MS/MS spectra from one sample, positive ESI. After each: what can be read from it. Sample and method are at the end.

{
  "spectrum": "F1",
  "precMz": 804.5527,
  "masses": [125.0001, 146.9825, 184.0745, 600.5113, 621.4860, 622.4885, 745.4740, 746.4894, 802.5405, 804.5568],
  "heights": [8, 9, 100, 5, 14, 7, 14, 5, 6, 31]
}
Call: Composition C46H79NO8P+; not identified further. tR 11.5 min.

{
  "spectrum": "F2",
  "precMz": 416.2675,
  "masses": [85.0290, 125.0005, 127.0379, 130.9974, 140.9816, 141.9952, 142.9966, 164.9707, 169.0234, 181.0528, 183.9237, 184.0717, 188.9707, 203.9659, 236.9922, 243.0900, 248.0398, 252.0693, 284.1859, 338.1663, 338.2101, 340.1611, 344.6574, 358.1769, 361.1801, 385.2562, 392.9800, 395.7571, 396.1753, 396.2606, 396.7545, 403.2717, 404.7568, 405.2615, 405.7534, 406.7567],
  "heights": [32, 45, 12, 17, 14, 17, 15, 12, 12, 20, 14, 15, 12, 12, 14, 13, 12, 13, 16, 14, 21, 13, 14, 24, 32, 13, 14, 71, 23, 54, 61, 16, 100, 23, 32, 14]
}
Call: Neutral losses: HF to 396.2606. Fragments with one fitting formula: 85.0290 C4H5O2+. tR 11.6 min.

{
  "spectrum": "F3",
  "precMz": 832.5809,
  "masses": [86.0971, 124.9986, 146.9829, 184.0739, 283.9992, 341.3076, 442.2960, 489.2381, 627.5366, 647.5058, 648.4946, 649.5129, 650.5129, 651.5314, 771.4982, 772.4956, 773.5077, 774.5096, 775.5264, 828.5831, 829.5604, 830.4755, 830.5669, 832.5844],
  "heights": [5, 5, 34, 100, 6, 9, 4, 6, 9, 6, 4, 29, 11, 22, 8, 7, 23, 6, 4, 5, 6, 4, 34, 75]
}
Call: Ion formula probably C46H84NNaO8P+. Confidence 0.61. tR 11.9 min.
Annotated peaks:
m/z 86.0971 C5H12N+
m/z 442.2960 C27H40NO4+
m/z 489.2381 C25H39NaO6P+
m/z 627.5366 C41H71O4+
m/z 647.5058 C43H67O4+
m/z 773.5077 C43H75NaO8P+ (loss of C3H9N)
m/z 775.5264 C43H77NaO8P+ (loss of C3H7N)
m/z 832.5844 C46H84NNaO8P+ (precursor)

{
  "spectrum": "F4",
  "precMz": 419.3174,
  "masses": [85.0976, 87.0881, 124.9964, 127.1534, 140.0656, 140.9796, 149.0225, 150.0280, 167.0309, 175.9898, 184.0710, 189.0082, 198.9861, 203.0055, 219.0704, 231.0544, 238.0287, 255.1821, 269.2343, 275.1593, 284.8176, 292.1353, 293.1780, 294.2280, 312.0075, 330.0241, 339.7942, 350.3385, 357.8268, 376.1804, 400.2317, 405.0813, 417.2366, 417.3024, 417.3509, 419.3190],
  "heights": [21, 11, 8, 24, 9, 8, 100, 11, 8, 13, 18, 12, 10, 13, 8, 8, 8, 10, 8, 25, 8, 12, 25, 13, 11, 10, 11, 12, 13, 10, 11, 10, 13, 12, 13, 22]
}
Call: Ion formula probably C26H43O4+. This scan alone may not settle the call. Some main peaks are unassigned, so the spectrum may be mixed. tR 12.0 min.

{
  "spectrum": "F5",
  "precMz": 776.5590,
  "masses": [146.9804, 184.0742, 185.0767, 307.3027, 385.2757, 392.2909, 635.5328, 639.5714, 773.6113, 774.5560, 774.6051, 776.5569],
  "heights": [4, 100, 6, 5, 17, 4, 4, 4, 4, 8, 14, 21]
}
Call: C45H79NO7P+; most likely C45H78NO7P as [M+H]+. No structure assigned. Likely class: Glycerophospholipids. Confidence 0.88. tR 12.1 min.
Annotated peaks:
m/z 184.0742 C5H15NO4P+
m/z 392.2909 C20H43NO4P+
m/z 639.5714 C43H75O3+
m/z 776.5569 C45H79NO7P+ (precursor)

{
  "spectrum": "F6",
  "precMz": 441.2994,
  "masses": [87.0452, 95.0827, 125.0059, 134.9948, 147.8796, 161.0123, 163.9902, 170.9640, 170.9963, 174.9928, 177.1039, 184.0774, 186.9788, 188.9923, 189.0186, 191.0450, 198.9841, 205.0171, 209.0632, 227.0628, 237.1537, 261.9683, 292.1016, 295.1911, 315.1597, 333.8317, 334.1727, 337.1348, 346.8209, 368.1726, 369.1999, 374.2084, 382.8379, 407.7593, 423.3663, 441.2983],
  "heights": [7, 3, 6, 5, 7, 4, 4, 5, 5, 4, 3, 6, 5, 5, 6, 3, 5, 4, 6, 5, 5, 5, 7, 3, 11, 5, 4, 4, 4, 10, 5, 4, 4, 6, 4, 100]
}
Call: Ion formula probably C26H42NaO4+. This ion alone may not settle the call. tR 11.9 min.

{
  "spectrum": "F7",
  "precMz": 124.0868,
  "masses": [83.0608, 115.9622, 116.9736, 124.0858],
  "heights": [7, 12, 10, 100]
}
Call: Ion formula probably C6H10N3+. This scan alone may not settle the call. tR 11.5 min.

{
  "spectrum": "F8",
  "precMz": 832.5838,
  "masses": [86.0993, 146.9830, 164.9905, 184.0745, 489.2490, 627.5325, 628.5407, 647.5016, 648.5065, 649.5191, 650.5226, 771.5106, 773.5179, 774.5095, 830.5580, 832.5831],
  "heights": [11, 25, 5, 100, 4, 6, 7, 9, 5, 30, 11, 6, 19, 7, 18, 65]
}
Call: Composition C48H83NO8P+; not identified further. This scan alone may not settle the call. tR 11.8 min.

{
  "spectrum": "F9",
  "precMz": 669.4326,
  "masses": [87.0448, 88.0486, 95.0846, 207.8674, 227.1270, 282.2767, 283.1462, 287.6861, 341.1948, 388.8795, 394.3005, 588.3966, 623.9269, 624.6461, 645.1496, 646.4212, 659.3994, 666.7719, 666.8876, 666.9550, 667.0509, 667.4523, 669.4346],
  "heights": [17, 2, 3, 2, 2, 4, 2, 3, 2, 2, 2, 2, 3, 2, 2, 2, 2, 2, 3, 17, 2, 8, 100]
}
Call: Fragments with one fitting formula: 95.0846 C7H11+, 87.0448 C4H7O2+. tR 11.4 min.

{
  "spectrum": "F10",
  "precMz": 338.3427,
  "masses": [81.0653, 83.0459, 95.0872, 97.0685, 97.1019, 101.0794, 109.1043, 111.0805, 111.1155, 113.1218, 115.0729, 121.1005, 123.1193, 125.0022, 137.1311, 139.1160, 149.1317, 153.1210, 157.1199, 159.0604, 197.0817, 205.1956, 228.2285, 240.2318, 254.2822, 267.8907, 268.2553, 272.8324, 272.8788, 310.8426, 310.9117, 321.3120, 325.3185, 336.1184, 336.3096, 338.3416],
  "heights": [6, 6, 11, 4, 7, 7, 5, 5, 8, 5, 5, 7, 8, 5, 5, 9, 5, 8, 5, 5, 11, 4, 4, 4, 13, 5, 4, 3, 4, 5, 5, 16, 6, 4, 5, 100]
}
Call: Ion formula probably C22H44NO+. This scan alone may not settle the call. tR 11.3 min.

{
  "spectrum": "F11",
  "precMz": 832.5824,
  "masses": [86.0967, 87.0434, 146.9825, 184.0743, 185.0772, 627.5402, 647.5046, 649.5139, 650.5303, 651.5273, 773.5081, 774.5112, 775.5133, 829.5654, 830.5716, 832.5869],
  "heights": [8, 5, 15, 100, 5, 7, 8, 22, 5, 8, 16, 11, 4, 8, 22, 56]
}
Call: Ion formula probably C46H84NNaO8P+. Likely class: Glycerophospholipids. Confidence 0.61. tR 11.9 min.
Annotated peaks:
m/z 86.0967 C5H12N+
m/z 87.0434 C4H7O2+
m/z 146.9825 C2H5NaO4P+
m/z 773.5081 C43H75NaO8P+ (loss of C3H9N)
m/z 832.5869 C46H84NNaO8P+ (precursor)

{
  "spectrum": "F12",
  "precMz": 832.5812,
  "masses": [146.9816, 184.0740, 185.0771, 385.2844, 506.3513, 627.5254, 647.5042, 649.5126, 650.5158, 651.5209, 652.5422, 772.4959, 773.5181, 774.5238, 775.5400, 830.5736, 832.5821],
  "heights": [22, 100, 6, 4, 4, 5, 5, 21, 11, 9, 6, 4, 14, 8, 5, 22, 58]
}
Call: Ion formula probably C46H84NNaO8P+. Confidence 0.61. tR 11.8 min.
Annotated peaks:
m/z 146.9816 C2H5NaO4P+
m/z 832.5821 C46H84NNaO8P+ (precursor)

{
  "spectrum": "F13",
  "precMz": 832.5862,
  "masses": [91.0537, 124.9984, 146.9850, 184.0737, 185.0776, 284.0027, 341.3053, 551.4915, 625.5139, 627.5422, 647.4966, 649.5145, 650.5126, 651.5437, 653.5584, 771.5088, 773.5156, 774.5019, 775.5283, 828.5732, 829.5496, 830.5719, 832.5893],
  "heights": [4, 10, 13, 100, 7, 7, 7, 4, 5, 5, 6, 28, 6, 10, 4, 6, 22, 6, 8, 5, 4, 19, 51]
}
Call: A weak lead: PC 40:7, C48H82NO8P, [M+H]+. Confidence 0.52. tR 11.7 min.
Annotated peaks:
m/z 91.0537 C7H7+
m/z 146.9850 C4H4O4P+
m/z 184.0737 C5H15NO4P+
m/z 341.3053 C21H41O3+
m/z 649.5145 C36H74O7P+
m/z 773.5156 C45H74O8P+ (loss of C3H9N)
m/z 775.5283 C45H76O8P+ (loss of C3H7N)
m/z 832.5893 C48H83NO8P+ (precursor)

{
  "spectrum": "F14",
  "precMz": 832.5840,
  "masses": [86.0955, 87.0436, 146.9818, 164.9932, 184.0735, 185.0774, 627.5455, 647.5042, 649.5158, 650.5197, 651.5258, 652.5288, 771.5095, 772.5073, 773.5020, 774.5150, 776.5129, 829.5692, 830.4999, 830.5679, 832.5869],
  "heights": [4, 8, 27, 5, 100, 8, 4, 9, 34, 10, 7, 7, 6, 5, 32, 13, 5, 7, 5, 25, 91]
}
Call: Ion formula probably C46H84NNaO8P+. Confidence 0.61. tR 11.8 min.
Annotated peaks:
m/z 86.0955 C5H12N+
m/z 87.0436 C4H7O2+
m/z 146.9818 C2H5NaO4P+
m/z 164.9932 C2H7NaO5P+
m/z 774.5150 C43H76NaO8P+•
m/z 832.5869 C46H84NNaO8P+ (precursor)

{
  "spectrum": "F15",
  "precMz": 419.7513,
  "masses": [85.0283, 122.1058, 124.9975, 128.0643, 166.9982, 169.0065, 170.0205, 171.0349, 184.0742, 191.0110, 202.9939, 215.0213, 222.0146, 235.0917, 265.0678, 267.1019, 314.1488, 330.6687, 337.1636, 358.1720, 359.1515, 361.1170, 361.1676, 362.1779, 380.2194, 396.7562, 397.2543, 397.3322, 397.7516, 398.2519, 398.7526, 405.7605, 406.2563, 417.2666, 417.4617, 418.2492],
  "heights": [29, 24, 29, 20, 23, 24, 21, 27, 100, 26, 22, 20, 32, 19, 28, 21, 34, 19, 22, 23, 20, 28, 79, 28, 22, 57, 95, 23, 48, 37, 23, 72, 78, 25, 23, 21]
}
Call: Fragments with one fitting formula: 85.0283 C4H5O2+. tR 11.6 min.

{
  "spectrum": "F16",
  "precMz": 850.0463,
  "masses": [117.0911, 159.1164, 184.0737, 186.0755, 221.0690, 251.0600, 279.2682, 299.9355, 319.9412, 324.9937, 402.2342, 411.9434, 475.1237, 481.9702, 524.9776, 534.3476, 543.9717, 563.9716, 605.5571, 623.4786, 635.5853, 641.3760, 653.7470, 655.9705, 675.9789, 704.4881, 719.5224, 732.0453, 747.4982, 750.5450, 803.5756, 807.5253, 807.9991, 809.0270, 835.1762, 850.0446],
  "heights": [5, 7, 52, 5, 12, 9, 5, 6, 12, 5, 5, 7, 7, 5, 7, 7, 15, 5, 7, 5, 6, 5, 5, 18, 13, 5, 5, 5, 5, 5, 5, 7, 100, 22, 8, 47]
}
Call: Neutral losses: C3H6 to 807.9991. Fragments with one fitting formula: 159.1164 C12H15+, 117.0911 C6H13O2+. tR 11.3 min.

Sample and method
Sample origin: Mus musculus
Mass spectrometer: maXis
Run details: material: small intestine; treatment: control with PIC
Title: CalTech murine model autism study
Tags: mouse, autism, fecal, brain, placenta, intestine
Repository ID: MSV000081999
